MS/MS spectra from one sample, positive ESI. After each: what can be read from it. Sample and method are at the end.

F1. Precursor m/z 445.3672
m/z 149.098 (17)  163.114 (9)  164.084 (8)  165.092 (100) [C10H13O2+]  166.095 (9)  177.092 (9) [C11H13O2+]  189.130 (6)  191.109 (11)  203.104 (6)  205.125 (19)  219.137 (11)  427.356 (13)  428.364 (27)  429.358 (6)
Assignment: Composition C29H49O3+; not identified further. Class: Prenol lipids. A better scan would help confirm this. Retention 8.9 min.
Structure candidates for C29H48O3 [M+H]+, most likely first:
Cc1c(C)c2c(c(C)c1O)CC(=O)C(C)(CCCC(C)CCCC(C)CCCC(C)C)O2 6%
Cc1c(C)c2c(c(C)c1O)CCC(C)(CCCC(C)CCCC(C)CCCC(C)C=O)O2 (in silico) 4%
other 90%

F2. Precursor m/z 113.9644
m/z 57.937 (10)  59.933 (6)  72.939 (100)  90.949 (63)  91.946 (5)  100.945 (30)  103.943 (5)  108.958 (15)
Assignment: Likely inorganic or metal-containing ion. Retention 12.3 min.

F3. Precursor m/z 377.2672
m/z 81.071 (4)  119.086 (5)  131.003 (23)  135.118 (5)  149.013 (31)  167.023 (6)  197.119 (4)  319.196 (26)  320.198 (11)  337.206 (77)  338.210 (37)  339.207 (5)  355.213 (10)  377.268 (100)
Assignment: Composition C21H38NaO4+; not identified further. Another ion of the same compound would help confirm this. Some main peaks are unassigned, so the spectrum may be mixed. Retention 7.7 min.

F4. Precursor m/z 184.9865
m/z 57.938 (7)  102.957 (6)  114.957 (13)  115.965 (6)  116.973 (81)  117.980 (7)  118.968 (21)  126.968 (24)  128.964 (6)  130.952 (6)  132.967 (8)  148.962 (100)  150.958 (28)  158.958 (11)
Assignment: Likely inorganic or metal-containing ion. Retention 12.2 min.

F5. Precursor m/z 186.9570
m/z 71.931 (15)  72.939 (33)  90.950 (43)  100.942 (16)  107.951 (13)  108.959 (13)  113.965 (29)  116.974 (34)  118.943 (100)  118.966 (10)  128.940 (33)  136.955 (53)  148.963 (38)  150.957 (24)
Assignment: Likely inorganic or metal-containing ion. Retention 12.4 min.

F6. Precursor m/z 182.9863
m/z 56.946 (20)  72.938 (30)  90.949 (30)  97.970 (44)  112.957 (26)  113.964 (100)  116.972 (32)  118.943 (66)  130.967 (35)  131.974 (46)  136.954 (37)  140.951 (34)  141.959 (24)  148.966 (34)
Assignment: Likely inorganic or metal-containing ion. Retention 12.4 min.

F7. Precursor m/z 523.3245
m/z 159.067 (4) [C7H11O4+]  265.252 (3)  365.268 (13) [C20H38NaO4+]  366.274 (5)  381.302 (12) [C23H41O4+]  382.304 (4)  403.286 (12)  404.283 (4)  463.303 (81) [C25H44NaO6+ (C2H4O2 lost)]  464.308 (18)  523.324 (100) [C27H48NaO8+ (precursor)]
Assignment: [M+Na]+ of C27H48O8; a weak lead is 2,3-diacetyloxypropyl 12-acetyloxyoctadecanoate, CCCCCCC(CCCCCCCCCCC(=O)OCC(COC(C)=O)OC(C)=O)OC(C)=O or something close to it. Retention 8.7 min.
Structure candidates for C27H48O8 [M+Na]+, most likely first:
2,3-diacetyloxypropyl 12-acetyloxyoctadecanoate, CCCCCCC(CCCCCCCCCCC(=O)OCC(COC(C)=O)OC(C)=O)OC(C)=O 37%
1,3-diacetyloxypropan-2-yl 12-acetyloxyoctadecanoate, CCCCCCC(CCCCCCCCCCC(=O)OC(COC(C)=O)COC(C)=O)OC(C)=O 7%
CCCCCCCC(CCCCCCCCCC(=O)OCC(COC(C)=O)OC(C)=O)OC(C)=O 6%
2,3-diacetyloxypropyl 3-acetyloxyoctadecanoate, CCCCCCCCCCCCCCCC(CC(=O)OCC(COC(C)=O)OC(C)=O)OC(C)=O 3%
other 47%

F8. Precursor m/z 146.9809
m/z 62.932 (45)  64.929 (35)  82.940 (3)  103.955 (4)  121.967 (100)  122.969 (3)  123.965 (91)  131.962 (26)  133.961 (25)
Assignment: Likely inorganic or metal-containing ion. Retention 12.1 min.

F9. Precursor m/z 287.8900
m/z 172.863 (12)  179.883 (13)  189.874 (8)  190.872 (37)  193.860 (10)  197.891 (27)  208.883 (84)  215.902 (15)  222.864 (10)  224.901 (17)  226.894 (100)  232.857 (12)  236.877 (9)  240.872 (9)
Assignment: Likely inorganic or metal-containing ion. Retention 12.4 min.

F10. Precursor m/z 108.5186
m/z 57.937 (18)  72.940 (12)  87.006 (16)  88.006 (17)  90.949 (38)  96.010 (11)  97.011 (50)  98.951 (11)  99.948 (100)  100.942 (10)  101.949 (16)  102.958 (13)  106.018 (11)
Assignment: Likely inorganic or metal-containing ion. A better scan would help confirm this. Retention 12.3 min.

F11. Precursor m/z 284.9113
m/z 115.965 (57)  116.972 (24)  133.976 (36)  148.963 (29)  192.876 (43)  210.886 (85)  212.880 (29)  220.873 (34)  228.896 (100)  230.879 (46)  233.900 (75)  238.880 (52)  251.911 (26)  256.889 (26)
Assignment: Likely inorganic or metal-containing ion. Retention 10.3 min.

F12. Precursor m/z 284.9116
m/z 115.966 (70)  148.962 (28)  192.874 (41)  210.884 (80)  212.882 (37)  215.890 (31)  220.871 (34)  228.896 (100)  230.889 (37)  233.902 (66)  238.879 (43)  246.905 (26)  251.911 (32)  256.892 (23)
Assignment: Likely inorganic or metal-containing ion. Retention 10.9 min.

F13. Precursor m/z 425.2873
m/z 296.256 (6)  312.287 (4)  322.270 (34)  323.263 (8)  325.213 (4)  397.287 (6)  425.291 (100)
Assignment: Best ion formula, uncertain: C22H42NaO6+. Another ion of the same compound would help confirm this. Retention 8.2 min.

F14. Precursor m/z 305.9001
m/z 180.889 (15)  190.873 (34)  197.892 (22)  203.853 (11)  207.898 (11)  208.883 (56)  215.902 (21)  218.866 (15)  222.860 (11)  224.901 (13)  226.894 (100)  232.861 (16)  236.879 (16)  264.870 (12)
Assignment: Likely inorganic or metal-containing ion. Retention 12.3 min.

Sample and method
Organism or sample type: Mus musculus
Instrument: impact
Sample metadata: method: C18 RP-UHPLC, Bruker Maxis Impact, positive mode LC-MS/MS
Tags: GNPS, Metabolomics, mus musculus
